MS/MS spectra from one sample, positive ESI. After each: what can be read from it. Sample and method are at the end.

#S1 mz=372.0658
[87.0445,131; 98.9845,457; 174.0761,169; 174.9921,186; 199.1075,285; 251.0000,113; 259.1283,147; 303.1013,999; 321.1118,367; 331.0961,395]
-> Small ions: 87.0445 C4H7O2+. RT = 248 s

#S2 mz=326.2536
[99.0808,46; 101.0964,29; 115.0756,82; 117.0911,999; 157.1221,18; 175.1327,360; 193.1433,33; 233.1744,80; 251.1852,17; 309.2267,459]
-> [M+NH4]+ of C15H32O6; a weak lead is PPG (5), CC(O)COC(C)COC(C)COC(C)COC(C)CO or something close to it. Estimated probability 0.57. RT = 249 s.
Possible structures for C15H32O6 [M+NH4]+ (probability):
  PPG (5), CC(O)COC(C)COC(C)COC(C)COC(C)CO 0.33
  OCCCOCCCOCCCOCCCOCCCO 0.22
  CC(O)COCC(C)OCC(C)OCC(C)OCC(C)O (in silico) 0.06
  CC(O)COC(C)COCC(C)OCC(C)OCC(C)O 0.04
  CC(O)COCC(C)OC(C)COCC(C)OC(C)CO 0.03
  not listed 0.32
Assigned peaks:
  m/z 99.0808 C6H11O+
  m/z 115.0756 C6H11O2+
  m/z 117.0911 C6H13O2+
  m/z 175.1327 C9H19O3+ (C6H17NO3 lost)
  m/z 233.1744 C12H25O4+ (C3H11NO2 lost)
  m/z 309.2267 C15H33O6+ (NH3 lost)

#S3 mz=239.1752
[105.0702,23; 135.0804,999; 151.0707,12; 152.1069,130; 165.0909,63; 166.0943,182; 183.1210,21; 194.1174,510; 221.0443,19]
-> Ion C13H23N2O2+, likely [M+NH4]+ of C13H19NO2; structure open. Estimated probability 0.71. RT = 250 s.
Possible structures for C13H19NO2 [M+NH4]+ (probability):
  N-[2-(4-methoxyphenyl)ethyl]butanamide, CCCC(=O)NCCc1ccc(OC)cc1 0.39
  not listed 0.61
Assigned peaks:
  m/z 135.0804 C9H11O+ (C4H12N2O lost)
  m/z 152.1069 C9H14NO+ (C4H9NO lost)
  m/z 165.0909 C10H13O2+ (C3H10N2 lost)
  m/z 194.1174 C11H16NO2+ (C2H7N lost)

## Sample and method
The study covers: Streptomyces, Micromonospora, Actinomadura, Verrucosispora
Acquired on: Q Exactive
Strain: PTE-005
Extract: ethyl acetate
Time: 7 days
Material: bacterial culture crude extract
Medium: medium A1
Method: Q Exactive, C18, positive mode
Data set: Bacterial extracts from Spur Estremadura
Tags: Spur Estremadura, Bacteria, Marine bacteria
